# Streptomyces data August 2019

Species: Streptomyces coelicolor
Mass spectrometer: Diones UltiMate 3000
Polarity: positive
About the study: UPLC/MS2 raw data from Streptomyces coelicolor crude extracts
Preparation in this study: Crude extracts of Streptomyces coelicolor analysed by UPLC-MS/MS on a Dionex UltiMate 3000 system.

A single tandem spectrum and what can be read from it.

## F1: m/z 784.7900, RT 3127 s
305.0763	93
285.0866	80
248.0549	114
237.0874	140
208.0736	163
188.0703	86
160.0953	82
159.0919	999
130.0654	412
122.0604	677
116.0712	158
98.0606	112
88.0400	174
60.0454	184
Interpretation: Fragments with one fitting formula: 159.0919 C10H11N2+, 130.0654 C9H8N+, 116.0712 C5H10NO2+, 98.0606 C5H8NO+, 88.0400 C3H6NO2+, 60.0454 C2H6NO+.
